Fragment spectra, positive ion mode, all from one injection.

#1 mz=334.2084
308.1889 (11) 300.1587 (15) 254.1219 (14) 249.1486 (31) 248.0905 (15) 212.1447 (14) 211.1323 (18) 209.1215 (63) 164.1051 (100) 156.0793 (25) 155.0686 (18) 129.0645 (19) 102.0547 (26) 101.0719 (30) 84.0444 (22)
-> Fragments with one fitting formula: 102.0547 C4H8NO2+, 101.0719 C4H9N2O+. Elutes at 2.6 min.

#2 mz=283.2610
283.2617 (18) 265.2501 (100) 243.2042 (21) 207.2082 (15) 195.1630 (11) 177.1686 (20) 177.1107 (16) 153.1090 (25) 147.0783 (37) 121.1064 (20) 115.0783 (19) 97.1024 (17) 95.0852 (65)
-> Ion formula probably C18H35O2+. (p = 0.70). Elutes at 2.1 min.
Assigned peaks: 283.2617 C18H35O2+ (precursor) | 265.2501 C18H33O+ (loss of H2O) | 207.2082 C15H27+ (loss of C3H8O2) | 97.1024 C7H13+ (loss of C11H22O2) | 95.0852 C7H11+ (loss of C11H24O2)

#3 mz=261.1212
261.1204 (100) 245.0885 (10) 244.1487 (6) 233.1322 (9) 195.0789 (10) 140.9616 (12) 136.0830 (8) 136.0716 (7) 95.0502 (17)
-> The ion is C14H17N2O3+. A better scan would help confirm this. Elutes at 1.3 min.

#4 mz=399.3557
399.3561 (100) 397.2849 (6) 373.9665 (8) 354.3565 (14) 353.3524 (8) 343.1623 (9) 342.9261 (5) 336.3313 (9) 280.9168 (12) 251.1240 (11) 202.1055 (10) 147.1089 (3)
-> Ion formula probably C23H47N2O3+. A better scan would help confirm this. Elutes at 6.0 min.

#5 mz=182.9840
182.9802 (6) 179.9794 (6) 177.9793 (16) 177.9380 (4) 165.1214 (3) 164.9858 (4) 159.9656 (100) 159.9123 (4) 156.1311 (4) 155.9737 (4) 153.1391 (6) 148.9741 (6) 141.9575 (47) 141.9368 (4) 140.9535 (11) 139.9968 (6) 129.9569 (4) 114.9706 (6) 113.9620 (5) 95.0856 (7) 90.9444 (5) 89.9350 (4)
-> Reads as inorganic or metal-containing ion. (p = 0.80). Elutes at 5.6 min.

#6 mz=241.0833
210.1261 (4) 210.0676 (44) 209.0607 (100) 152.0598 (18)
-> [M+H]+ of C15H12O3; best candidate, uncertain: Methyl 2-benzoylbenzoate, COC(=O)c1ccccc1C(=O)c1ccccc1. Likely class: Benzene and substituted derivatives. A better scan would help confirm this. (p = 0.69). Elutes at 4.8 min.
Assigned peaks: 209.0607 C14H9O2+ (loss of CH4O)
Candidates for C15H12O3 [M+H]+, with the chance of each: Methyl 2-benzoylbenzoate, COC(=O)c1ccccc1C(=O)c1ccccc1: 69% | something else: 31%

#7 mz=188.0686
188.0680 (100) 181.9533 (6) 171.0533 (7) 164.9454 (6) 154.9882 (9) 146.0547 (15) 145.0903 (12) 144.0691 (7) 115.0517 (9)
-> The ion is C11H10NO2+. A better scan would help confirm this. Elutes at 1.3 min.

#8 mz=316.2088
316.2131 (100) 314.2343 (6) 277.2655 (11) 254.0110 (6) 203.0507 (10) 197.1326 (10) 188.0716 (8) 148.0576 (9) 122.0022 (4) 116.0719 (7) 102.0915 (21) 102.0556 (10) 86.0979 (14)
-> Fragments with one fitting formula: 116.0719 C5H10NO2+, 102.0556 C4H8NO2+, 86.0979 C5H12N+. Commonly read as 86.0979 (leucine or isoleucine immonium), though other structures fit. Elutes at 2.2 min.

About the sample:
Species: Staphylococcus aureus
Mass spectrometer: maXis
Material: bacterial isolate extract
Clinical group: atopic dermatitis
Extract: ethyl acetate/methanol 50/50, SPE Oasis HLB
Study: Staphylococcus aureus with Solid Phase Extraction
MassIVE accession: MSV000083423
